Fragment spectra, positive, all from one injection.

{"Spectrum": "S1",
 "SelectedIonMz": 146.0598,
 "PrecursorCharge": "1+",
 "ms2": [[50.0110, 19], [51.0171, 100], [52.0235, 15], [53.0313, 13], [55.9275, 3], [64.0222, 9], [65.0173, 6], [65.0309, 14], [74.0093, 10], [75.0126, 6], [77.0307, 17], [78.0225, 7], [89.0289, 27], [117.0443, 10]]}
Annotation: Composition C9H8NO+; not identified further. Some main peaks are unassigned, so the spectrum may be mixed. Elutes at 1.1 min.

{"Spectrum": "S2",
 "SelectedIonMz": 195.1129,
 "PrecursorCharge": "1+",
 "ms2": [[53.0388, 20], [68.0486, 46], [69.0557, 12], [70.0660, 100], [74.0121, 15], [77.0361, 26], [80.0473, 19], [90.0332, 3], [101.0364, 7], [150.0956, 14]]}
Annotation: [M+H]+ of C10H14N2O2; probably O=C1C2CCCN2C(=O)C2CCCN12 or a near isomer. Elutes at 0.9 min.
Peak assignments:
- m/z 53.0388 C4H5+
- m/z 68.0486 C4H6N+
- m/z 70.0660 C4H8N+
Structure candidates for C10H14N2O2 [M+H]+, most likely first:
- O=C1C2CCCN2C(=O)C2CCCN12 71%
- C=CCC1NC(=O)C2CCCN2C1=O 5%
- none of these 24%

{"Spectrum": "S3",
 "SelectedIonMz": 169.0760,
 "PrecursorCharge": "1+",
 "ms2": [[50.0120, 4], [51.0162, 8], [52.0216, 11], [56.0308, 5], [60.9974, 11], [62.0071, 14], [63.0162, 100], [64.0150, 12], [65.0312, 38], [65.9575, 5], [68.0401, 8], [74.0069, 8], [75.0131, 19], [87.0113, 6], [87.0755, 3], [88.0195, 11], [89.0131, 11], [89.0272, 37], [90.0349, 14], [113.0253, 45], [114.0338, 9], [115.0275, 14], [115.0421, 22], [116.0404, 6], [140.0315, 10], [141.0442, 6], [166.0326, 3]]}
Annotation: Composition C11H9N2+; not identified further. A better scan would help confirm this. Some main peaks are unassigned, so the spectrum may be mixed. Elutes at 1.1 min.

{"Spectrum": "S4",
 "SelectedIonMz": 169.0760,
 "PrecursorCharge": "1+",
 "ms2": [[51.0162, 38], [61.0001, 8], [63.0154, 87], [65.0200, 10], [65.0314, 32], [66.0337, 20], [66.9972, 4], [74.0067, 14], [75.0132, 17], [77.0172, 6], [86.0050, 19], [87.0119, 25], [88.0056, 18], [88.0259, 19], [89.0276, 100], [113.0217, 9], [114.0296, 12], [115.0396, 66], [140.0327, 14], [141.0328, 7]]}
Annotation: Composition C11H9N2+; not identified further. A better scan would help confirm this. Some main peaks are unassigned, so the spectrum may be mixed. Elutes at 1.1 min.

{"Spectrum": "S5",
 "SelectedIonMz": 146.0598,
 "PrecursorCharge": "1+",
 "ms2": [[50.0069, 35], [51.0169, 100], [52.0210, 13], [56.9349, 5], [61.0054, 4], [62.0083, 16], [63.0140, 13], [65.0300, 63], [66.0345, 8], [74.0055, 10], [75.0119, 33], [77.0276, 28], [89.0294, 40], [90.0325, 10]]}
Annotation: Composition C9H8NO+; not identified further. Some main peaks are unassigned, so the spectrum may be mixed. Elutes at 1.1 min.

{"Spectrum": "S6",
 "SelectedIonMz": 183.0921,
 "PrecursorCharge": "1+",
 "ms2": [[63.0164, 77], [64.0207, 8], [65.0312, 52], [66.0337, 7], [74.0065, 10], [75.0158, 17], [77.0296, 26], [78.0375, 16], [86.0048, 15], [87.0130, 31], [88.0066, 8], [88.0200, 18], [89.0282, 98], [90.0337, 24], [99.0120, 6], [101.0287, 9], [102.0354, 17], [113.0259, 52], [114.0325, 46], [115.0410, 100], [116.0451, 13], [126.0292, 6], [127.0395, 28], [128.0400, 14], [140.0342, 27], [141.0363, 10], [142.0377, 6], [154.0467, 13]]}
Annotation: Tentative composition C12H11N2+. A better scan would help confirm this. Some main peaks are unassigned, so the spectrum may be mixed. Elutes at 1.1 min.

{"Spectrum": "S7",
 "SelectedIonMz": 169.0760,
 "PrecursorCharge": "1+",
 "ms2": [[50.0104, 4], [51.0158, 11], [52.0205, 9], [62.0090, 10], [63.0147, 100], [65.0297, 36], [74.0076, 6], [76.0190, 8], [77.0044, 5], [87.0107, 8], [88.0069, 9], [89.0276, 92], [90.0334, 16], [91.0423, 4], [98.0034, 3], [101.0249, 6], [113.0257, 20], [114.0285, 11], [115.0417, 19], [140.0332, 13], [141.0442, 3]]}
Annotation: Composition C11H9N2+; not identified further. A better scan would help confirm this. Some main peaks are unassigned, so the spectrum may be mixed. Elutes at 1.1 min.

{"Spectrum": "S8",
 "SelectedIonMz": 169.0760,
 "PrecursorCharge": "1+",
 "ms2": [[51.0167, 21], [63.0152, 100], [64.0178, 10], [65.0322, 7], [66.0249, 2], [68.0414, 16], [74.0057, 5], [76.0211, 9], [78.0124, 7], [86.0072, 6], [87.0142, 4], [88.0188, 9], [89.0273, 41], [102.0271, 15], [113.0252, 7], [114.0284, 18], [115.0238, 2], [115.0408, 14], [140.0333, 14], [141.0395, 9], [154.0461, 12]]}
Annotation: Composition C11H9N2+; not identified further. A better scan would help confirm this. Some main peaks are unassigned, so the spectrum may be mixed. Elutes at 1.1 min.

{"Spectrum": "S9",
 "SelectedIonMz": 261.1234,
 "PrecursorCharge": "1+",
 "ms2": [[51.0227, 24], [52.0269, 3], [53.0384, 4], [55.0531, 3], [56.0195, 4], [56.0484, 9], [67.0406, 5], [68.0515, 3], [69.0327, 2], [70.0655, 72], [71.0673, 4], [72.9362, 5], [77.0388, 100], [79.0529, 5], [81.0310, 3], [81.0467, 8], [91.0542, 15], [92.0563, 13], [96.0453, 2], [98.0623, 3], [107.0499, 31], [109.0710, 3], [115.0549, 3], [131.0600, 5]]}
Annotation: [M+H]+ of C14H16N2O3; probably cyclo(tyrosyl-prolyl), O=C1NC(Cc2ccc(O)cc2)C(=O)N2CCCC12 or a near isomer. Class: Carboxylic acids and derivatives. Elutes at 0.9 min.
Peak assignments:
- m/z 51.0227 C4H3+
- m/z 56.0484 C3H6N+
- m/z 70.0655 C4H8N+
- m/z 77.0388 C6H5+
- m/z 79.0529 C6H7+
- m/z 91.0542 C7H7+
- m/z 107.0499 C7H7O+
- m/z 131.0600 C8H7N2+
Structure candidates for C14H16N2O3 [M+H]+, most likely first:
- cyclo(tyrosyl-prolyl), O=C1NC(Cc2ccc(O)cc2)C(=O)N2CCCC12 90%
- none of these 10%

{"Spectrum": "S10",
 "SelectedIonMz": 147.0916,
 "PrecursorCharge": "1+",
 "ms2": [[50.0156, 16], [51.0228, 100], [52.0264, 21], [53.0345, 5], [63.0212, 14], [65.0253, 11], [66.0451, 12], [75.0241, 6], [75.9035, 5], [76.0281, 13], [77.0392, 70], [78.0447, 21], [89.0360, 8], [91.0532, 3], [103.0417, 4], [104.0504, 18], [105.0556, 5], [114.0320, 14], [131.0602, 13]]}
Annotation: Likely Dimethylbenzimidazole, Cc1cc2nc[nH]c2cc1C (C9H10N2, [M+H]+). Elutes at 0.9 min.
Peak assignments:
- m/z 51.0228 C4H3+ loss of C5H8N2
- m/z 63.0212 C5H3+ loss of C4H8N2
- m/z 77.0392 C6H5+ phenyl
- m/z 104.0504 C7H6N+ loss of C2H5N
- m/z 131.0602 C8H7N2+ loss of CH4
Structure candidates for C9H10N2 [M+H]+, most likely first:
- Dimethylbenzimidazole, Cc1cc2nc[nH]c2cc1C 71%
- none of these 29%

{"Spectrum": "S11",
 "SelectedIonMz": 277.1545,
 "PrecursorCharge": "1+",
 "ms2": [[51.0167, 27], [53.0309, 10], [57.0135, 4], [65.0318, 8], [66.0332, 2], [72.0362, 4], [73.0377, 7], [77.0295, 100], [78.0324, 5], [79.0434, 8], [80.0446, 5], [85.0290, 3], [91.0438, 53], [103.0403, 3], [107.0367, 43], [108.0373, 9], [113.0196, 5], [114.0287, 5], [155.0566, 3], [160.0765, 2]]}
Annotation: Composition C15H21N2O3+; not identified further. A better scan would help confirm this. Some main peaks are unassigned, so the spectrum may be mixed. Elutes at 1.1 min.

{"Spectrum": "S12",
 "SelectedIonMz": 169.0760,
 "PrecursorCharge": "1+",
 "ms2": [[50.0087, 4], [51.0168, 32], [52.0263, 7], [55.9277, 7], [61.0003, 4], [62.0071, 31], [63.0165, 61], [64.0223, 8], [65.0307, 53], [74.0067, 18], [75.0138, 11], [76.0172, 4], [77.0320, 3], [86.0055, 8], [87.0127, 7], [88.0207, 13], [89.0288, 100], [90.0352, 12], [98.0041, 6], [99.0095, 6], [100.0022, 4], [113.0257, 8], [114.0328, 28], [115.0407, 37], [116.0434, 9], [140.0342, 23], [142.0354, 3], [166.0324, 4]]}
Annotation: Composition C11H9N2+; not identified further. A better scan would help confirm this. Some main peaks are unassigned, so the spectrum may be mixed. Elutes at 1.0 min.

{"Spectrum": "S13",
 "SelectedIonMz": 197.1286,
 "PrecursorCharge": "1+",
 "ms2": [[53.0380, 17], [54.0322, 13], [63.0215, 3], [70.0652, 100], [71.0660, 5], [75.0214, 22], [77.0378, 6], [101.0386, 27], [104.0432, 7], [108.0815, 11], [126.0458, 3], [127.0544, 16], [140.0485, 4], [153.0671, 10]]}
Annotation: Composition C10H17N2O2+; not identified further. A better scan would help confirm this. Elutes at 0.9 min.
Peak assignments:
- m/z 53.0380 C4H5+
- m/z 54.0322 C3H4N+
- m/z 70.0652 C4H8N+
- m/z 77.0378 C6H5+
- m/z 101.0386 C8H5+ loss of C2H12N2O2
- m/z 108.0815 C7H10N+ loss of C3H7NO2

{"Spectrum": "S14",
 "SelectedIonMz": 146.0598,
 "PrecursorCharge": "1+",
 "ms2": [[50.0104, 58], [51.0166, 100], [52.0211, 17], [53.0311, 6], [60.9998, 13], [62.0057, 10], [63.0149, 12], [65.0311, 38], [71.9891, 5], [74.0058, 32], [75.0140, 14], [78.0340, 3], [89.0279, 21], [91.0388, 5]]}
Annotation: Composition C9H8NO+; not identified further. Some main peaks are unassigned, so the spectrum may be mixed. Elutes at 1.0 min.

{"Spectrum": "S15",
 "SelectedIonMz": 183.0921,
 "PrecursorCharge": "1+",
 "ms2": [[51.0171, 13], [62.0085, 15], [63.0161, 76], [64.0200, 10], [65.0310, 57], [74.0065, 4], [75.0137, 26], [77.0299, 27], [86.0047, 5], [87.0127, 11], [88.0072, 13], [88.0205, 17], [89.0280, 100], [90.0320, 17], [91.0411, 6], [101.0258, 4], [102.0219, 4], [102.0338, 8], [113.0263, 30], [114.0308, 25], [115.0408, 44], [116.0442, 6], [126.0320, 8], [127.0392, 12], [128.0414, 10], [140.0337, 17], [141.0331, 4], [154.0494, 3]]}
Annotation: Tentative composition C12H11N2+. A better scan would help confirm this. Some main peaks are unassigned, so the spectrum may be mixed. Elutes at 1.1 min.

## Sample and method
Organism or sample type: Antarctic bacteria
Instrument: Agilent QTOF
Study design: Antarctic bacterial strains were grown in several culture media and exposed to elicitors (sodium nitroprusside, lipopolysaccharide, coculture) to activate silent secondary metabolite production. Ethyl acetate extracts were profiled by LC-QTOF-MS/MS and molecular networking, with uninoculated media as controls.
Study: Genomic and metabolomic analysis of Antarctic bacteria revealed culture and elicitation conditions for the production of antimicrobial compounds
